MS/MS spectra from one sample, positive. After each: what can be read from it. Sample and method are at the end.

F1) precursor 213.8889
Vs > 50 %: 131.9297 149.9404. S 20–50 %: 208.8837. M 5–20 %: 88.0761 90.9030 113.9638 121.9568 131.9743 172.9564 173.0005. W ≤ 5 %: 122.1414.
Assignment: Likely inorganic or metal-containing ion. Eluted at 2.3 min.

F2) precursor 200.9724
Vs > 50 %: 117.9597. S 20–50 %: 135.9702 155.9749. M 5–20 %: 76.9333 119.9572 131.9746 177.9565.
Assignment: Likely inorganic or metal-containing ion. Eluted at 2.4 min.

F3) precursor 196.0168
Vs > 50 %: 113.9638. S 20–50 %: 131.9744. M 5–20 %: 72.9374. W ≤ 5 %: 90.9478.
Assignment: Likely inorganic or metal-containing ion. Eluted at 2.3 min.

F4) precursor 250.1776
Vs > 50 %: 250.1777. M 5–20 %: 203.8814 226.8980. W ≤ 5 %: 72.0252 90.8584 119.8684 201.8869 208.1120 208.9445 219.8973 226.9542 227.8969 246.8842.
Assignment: Ion formula C13H25NNaO2+; adduct and structure open. This ion alone may not settle the call. Eluted at 2.3 min.

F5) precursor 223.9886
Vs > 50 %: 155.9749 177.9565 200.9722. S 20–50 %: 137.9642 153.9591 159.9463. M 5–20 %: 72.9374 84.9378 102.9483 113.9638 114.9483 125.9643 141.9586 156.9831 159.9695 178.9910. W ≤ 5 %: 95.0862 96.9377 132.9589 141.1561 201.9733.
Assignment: Likely inorganic or metal-containing ion. Eluted at 2.4 min.

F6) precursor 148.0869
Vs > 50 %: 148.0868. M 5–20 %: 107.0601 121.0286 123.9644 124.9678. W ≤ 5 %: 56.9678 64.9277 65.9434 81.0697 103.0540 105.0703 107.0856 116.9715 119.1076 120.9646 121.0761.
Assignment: Ion formula probably C8H10N3+. Eluted at 2.4 min.

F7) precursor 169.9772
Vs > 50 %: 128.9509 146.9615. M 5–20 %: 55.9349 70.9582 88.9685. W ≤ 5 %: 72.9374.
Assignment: Likely inorganic or metal-containing ion. Eluted at 2.2 min.

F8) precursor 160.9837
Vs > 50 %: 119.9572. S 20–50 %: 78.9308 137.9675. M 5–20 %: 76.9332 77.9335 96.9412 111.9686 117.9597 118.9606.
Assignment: Likely inorganic or metal-containing ion. Eluted at 2.3 min.

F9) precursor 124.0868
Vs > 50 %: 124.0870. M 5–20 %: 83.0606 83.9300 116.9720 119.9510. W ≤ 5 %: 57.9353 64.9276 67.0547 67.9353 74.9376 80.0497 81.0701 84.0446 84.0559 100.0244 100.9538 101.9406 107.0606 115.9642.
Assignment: Ion formula C6H10N3+; adduct and structure open. Eluted at 2.1 min.

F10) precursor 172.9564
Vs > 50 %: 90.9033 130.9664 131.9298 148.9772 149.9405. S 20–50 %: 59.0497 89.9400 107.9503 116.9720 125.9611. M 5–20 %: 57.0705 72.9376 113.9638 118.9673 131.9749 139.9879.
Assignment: Likely inorganic or metal-containing ion. Eluted at 2.3 min.

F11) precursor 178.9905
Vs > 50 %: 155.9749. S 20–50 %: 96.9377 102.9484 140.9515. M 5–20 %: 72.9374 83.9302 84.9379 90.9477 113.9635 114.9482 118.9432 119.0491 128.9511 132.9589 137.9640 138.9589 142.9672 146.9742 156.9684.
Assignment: Likely inorganic or metal-containing ion. Eluted at 2.1 min.

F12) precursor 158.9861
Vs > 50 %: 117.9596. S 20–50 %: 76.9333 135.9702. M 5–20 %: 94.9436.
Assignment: Likely inorganic or metal-containing ion. Eluted at 2.2 min.

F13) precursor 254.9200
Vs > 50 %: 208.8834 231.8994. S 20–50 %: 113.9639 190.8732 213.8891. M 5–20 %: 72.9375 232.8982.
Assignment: Likely inorganic or metal-containing ion. Eluted at 2.2 min.

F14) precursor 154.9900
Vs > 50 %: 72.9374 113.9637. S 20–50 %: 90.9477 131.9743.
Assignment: Likely inorganic or metal-containing ion. Eluted at 2.1 min.

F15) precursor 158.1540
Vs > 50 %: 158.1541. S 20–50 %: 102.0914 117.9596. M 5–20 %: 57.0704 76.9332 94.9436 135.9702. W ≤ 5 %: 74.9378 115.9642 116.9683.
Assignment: Likely formula C9H19NO ([M+H]+, ion C9H20NO+). Eluted at 2.3 min.

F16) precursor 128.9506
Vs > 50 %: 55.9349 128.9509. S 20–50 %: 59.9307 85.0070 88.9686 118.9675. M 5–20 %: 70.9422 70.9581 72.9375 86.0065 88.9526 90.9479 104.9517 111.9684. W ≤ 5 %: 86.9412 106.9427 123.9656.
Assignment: Likely inorganic or metal-containing ion. Eluted at 2.2 min.

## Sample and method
Instrument: Q Exactive
Sample metadata: run type: blank
Title: ABX 3D Mouse Plates 22-28
Keywords: 3DMouse
